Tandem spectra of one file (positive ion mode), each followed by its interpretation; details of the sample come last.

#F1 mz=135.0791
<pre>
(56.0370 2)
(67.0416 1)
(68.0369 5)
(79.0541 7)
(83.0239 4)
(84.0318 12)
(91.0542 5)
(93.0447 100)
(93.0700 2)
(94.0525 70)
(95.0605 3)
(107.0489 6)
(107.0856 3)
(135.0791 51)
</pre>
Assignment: Fragments with one fitting formula: 93.0447 C5H5N2+, 79.0541 C6H7+. No formula scored well. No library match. It comes off at 1.0 min.

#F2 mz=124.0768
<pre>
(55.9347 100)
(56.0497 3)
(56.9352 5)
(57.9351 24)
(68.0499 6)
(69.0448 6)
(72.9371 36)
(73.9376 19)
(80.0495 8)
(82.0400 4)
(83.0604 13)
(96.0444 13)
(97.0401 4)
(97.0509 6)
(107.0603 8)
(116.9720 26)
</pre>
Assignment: Precursor loses C2H4 to 96.0444. Fragments with one fitting formula: 80.0495 C5H6N+, 68.0499 C4H6N+. No formula scored well. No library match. It comes off at 1.0 min.

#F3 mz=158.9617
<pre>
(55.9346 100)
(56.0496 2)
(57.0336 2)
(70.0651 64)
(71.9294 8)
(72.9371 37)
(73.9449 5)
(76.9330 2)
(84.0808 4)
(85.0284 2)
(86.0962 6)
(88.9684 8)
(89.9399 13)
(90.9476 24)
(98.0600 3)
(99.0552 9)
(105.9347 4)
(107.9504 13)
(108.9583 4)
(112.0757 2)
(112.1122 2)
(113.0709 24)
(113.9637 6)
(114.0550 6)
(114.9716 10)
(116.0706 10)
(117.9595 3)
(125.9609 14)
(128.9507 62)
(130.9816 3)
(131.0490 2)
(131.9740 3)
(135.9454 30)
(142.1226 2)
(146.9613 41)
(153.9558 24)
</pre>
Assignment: Reads as inorganic or metal-containing ion. Estimated probability 0.80. It comes off at 1.1 min.

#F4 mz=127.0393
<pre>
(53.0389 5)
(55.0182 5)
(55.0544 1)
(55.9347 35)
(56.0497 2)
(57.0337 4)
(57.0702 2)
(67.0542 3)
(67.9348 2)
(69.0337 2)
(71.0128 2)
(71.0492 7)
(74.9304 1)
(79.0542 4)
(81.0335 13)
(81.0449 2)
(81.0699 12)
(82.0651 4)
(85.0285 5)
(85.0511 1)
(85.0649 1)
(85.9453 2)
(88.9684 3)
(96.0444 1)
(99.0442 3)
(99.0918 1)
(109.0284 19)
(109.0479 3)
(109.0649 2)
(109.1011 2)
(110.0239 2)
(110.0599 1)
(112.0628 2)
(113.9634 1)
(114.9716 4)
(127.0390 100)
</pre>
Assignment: Composition C6H7O3+; not identified further. It comes off at 1.1 min.

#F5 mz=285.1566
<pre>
(55.0545 2) C4H7+
(55.9346 3)
(57.0702 2)
(58.0654 28) C3H8N+
(70.0652 57) C4H8N+
(71.0491 6) C4H7O+
(72.0445 2)
(72.0808 5) C4H10N+
(74.0236 2)
(82.0651 3) C5H8N+
(84.0443 2)
(84.0808 14) C5H10N+
(98.0600 5) C5H8NO+
(100.0871 2)
(112.0758 4) C6H10NO+
(114.0661 3) C4H8N3O+
(114.0917 2)
(116.0707 17) C5H10NO2+
(124.0757 3) C7H10NO+
(128.0719 2)
(128.0818 13) C5H10N3O+
(130.0864 2)
(142.0863 6) C7H12NO2+
(152.1184 5) C8H14N3+
(158.0812 5) C7H12NO3+
(166.0975 2) C8H12N3O+
(180.1132 43) C9H14N3O+
(182.1291 2) C9H16N3O+
(198.1238 6) C9H16N3O2+ (loss of C3H5NO2)
(225.1345 3) C10H17N4O2+ (loss of C2H4O2)
(226.1192 2)
(235.1083 2)
(239.1028 2)
(243.1451 17) C10H19N4O3+ (loss of C2H2O)
(267.1456 8) C12H19N4O3+ (loss of H2O)
(285.1557 100) precursor
</pre>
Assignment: C12H21N4O4+; most likely C12H20N4O4 as [M+H]+. No structure assigned. Class: Carboxylic acids and derivatives. Estimated probability 0.81. It comes off at 1.1 min.
Chance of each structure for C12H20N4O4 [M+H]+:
- CC(=O)NC(CCCN=C1NC(=O)C(C)N1C)C(=O)O (in silico): 13%
- something else: 87%

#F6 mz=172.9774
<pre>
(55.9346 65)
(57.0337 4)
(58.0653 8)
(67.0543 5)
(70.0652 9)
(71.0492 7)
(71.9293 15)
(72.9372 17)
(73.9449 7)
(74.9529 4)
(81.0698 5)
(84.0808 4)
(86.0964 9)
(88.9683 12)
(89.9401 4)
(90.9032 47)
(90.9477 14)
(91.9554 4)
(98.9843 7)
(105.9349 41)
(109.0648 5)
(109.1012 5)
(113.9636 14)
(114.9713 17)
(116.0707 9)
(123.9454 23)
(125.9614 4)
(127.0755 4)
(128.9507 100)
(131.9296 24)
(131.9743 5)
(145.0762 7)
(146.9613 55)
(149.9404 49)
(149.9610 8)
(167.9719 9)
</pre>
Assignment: Reads as inorganic or metal-containing ion. Estimated probability 0.80. It comes off at 1.1 min.

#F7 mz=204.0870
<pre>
(55.0181 4)
(56.0497 10) C3H6N+
(57.0337 4) C3H5O+
(60.0446 5) C2H6NO+
(69.0335 4) C4H5O+
(69.0698 6) C5H9+
(70.0650 11) C4H8N+
(84.0444 26) C4H6NO+
(84.0809 3)
(86.0600 45) C4H8NO+
(86.0963 3)
(87.0441 9) C4H7O2+
(88.0394 14) C3H6NO2+
(98.0600 24) C5H8NO+
(98.0966 14) C6H12N+
(101.0233 3)
(102.0552 11) C4H8NO2+
(112.0757 5) C6H10NO+ (loss of C2H4O4)
(112.1121 35)
(116.0706 5) C5H10NO2+ (loss of C3H4O3)
(123.0806 3)
(126.0547 5) C6H8NO2+ (loss of C2H6O3)
(128.9507 8)
(130.0501 26) C5H8NO3+ (loss of C3H6O2)
(138.0552 5) C7H8NO2+ (loss of CH6O3)
(140.0706 41) C7H10NO2+ (loss of CH2O2 + H2O)
(140.1067 6)
(144.0658 27) C6H10NO3+ (loss of C2H4O2)
(144.1021 11)
(146.9611 5)
(148.0603 6) C5H10NO4+ (loss of C3H4O)
(158.0812 9) C7H12NO3+ (loss of CH2O2)
(158.1176 100)
(168.0655 18) C8H10NO3+ (loss of 2 H2O)
(186.0757 19) C8H12NO4+ (loss of H2O)
(204.0872 4) precursor
</pre>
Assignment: C8H14NO5+; most likely C8H13NO5 as [M+H]+. No structure assigned. Estimated probability 0.91. It comes off at 1.1 min.
Chance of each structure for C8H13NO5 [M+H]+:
- 2-(propanoylamino)pentanedioic acid, CCC(=O)NC(CCC(=O)O)C(=O)O: 24%
- something else: 76%

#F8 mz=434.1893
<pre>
(58.0654 3) C3H8N+
(68.0497 1) C4H6N+
(70.0652 8) C4H8N+
(71.0855 2) C5H11+
(72.0808 20) C4H10N+
(74.0059 2) C2H4NS+
(84.0808 9) C5H10N+
(86.0601 2) C4H8NO+
(98.0964 2) C6H12N+
(99.0552 2) C4H7N2O+
(107.9935 5) C2H6NS2+
(110.0964 2) C7H12N+
(112.0392 8) C5H6NO2+
(112.1120 6) C7H14N+
(127.0866 25) C6H11N2O+
(129.1383 2) C7H17N2+
(146.0271 2) C5H8NO2S+
(151.0865 4) C8H11N2O+
(153.1025 2) C8H13N2O+
(159.0589 7) C6H11N2OS+
(169.0970 20) C8H13N2O2+
(183.1130 2) C9H15N2O2+
(198.1597 1) C10H20N3O+
(201.0693 12)
(235.0566 1)
(240.1708 3) C12H22N3O2+
(257.1975 2) C12H25N4O2+
(267.1803 1) C13H23N4O2+
(272.1421 2) C12H22N3O2S+
(304.1142 2) C12H22N3O2S2+
(306.1310 3) C12H24N3O2S2+
(323.1579 4) C12H27N4O2S2+
(374.1682 2) C15H28N5O2S2+ (loss of C2H4O2)
(392.1778 2) C15H30N5O3S2+ (loss of C2H2O)
(416.1781 4) C17H30N5O3S2+ (loss of H2O)
(434.1887 100) precursor
</pre>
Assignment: C17H32N5O4S2+; most likely C17H31N5O4S2 as [M+H]+. No structure assigned. Class: Carboxylic acids and derivatives. Estimated probability 0.85. It comes off at 1.1 min.

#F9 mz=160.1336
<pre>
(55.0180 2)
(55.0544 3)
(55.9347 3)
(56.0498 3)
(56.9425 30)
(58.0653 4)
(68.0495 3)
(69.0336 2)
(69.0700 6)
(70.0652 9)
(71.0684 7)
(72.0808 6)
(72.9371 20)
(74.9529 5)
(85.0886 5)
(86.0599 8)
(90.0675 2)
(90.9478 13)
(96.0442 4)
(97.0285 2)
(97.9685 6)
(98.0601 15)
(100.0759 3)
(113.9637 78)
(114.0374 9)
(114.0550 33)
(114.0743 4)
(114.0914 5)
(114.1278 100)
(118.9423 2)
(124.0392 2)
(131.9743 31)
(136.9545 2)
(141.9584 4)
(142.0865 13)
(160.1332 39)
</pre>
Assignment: Composition C8H18NO2+; not identified further. Much of the strong signal is not assigned to this ion. It comes off at 1.2 min.

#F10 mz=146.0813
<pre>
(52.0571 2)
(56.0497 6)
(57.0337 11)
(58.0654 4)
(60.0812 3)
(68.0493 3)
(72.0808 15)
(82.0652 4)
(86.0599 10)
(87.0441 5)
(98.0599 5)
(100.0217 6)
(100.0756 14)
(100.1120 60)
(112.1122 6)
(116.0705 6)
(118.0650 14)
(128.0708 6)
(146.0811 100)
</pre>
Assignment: Composition C6H12NO3+; not identified further. It comes off at 1.2 min.

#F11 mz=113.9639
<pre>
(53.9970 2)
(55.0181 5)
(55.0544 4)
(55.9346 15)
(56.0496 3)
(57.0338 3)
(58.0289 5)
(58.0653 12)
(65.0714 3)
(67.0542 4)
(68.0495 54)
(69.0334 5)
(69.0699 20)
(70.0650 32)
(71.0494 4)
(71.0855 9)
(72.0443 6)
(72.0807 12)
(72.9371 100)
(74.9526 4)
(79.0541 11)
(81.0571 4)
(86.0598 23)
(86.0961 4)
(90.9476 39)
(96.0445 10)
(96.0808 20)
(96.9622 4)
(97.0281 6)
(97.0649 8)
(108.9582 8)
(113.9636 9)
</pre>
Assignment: Reads as iron adduct ion (FeC2H4NO+). Estimated probability 0.97. It comes off at 1.3 min.

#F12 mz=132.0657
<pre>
(55.9347 2)
(56.0498 14) C3H6N+ (loss of C2H4O3)
(57.0337 50) C3H5O+ (loss of C2H5NO2)
(58.0290 18) C2H4NO+ (loss of C3H6O2)
(58.0653 5) C3H8N+ (loss of C2H2O3)
(68.0497 7) C4H6N+ (loss of CH2O2 + H2O)
(69.0336 4) C4H5O+ (loss of CH5NO2)
(72.0448 2)
(72.0807 3)
(72.9371 29)
(74.0601 1)
(79.0054 1)
(84.0444 16) C4H6NO+ (loss of CH4O2)
(86.0237 2)
(86.0600 8) C4H8NO+ (loss of CH2O2)
(86.0964 52)
(87.0440 4) C4H7O2+ (loss of CH3NO)
(88.1202 2)
(88.1255 2)
(90.9032 8)
(90.9477 10)
(96.0444 3) C5H6NO+ (loss of 2 H2O)
(104.0707 2)
(105.0552 1)
(113.9636 10)
(114.0549 8) C5H8NO2+ (loss of H2O)
(132.0655 100) precursor
</pre>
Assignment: C5H10NO3+; most likely C5H9NO3 as [M+H]+. No structure assigned. Estimated probability 0.86. It comes off at 1.3 min.

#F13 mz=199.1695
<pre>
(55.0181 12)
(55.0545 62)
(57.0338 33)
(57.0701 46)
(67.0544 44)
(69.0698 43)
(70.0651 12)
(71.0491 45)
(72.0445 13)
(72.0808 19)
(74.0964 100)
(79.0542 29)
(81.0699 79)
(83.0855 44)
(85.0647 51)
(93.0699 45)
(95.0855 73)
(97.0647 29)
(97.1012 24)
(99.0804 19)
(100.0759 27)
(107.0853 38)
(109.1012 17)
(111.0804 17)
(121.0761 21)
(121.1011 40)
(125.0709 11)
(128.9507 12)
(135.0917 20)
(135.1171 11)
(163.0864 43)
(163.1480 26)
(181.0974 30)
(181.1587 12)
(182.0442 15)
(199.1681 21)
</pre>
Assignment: Precursor loses H2O to 181.1587, 2 H2O to 163.1480. Fragments with one fitting formula: 109.1012 C8H13+, 97.1012 C7H13+, 95.0855 C7H11+, 83.0855 C6H11+, 81.0699 C6H9+, 69.0698 C5H9+, 67.0544 C5H7+, 57.0701 C4H9+, 57.0338 C3H5O+, 55.0545 C4H7+, 55.0181 C3H3O+. No formula scored well. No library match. It comes off at 1.3 min.

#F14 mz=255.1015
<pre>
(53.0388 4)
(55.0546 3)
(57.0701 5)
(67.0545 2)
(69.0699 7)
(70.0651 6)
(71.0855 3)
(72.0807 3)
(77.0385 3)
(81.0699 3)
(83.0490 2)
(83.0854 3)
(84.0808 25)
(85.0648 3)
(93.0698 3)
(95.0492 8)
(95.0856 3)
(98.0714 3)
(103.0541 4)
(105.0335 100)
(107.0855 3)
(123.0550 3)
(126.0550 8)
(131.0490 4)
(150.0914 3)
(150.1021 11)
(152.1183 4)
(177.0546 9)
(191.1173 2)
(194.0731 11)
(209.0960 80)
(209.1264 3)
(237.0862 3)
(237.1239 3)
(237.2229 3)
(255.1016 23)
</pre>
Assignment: Precursor loses CH2O2 to 209.0960. Fragments with one fitting formula: 150.1021 C8H12N3+, 95.0492 C6H7O+, 84.0808 C5H10N+, 70.0651 C4H8N+, 69.0699 C5H9+. Commonly read as 84.0808 (lysine or pipecolate immonium), though other structures fit. No formula scored well. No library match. It comes off at 1.3 min.

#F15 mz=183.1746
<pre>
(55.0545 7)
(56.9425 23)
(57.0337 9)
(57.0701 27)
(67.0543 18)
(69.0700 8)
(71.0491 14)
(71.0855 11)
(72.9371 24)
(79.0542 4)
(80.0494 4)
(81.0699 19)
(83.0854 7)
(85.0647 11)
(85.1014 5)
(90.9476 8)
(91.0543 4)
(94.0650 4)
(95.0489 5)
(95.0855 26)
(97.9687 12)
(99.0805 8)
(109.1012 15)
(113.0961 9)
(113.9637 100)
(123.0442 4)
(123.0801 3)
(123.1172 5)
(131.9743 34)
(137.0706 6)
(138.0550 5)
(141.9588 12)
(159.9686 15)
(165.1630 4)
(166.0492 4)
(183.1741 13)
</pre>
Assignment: C12H23O+; most likely C12H22O as [M+H]+. No structure assigned. Much of the strong signal is not assigned to this ion. It comes off at 1.3 min.

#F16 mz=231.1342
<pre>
(56.0442 3)
(67.0542 4) C5H7+
(70.0652 10) C4H8N+
(72.0808 6) C4H10N+
(72.1054 3)
(84.0807 88) C5H10N+
(86.0600 4) C4H8NO+ from *CCNC(C)=O
(86.0965 7) C5H12N+
(112.0754 8) C6H10NO+
(114.0663 36)
(114.0915 5) C6H12NO+ from *CCCCNC(C)=O
(123.8663 3)
(126.0913 100) C7H12NO+
(128.0709 7) C6H10NO2+
(128.1071 11) C7H14NO+
(129.1021 5) C6H13N2O+
(143.1179 6) C7H15N2O+ (loss of C3H4O3)
(171.1138 4)
(176.8748 4)
(189.1227 8) C8H17N2O3+ (loss of C2H2O)
(213.1232 10) C10H17N2O3+ (loss of H2O)
(228.2219 4)
(231.1350 18) precursor
</pre>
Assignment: [M+H]+ of C10H18N2O4, probably N,N'-Diacetyl-lysine, CC(=O)NCCCCC(NC(C)=O)C(=O)O. Class: Carboxylic acids and derivatives. Estimated probability 0.76. It comes off at 1.3 min.
Chance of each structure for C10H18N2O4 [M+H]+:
- N,N'-Diacetyl-lysine, CC(=O)NCCCCC(NC(C)=O)C(=O)O: 76%
- something else: 24%

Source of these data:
Organism: Mus musculus
Instrument: Q Exactive
Strain: C57BL/6J
Material: feces
Method: Q Exactive
Study: Hyperglycemic Gut Antibiotic Resilience
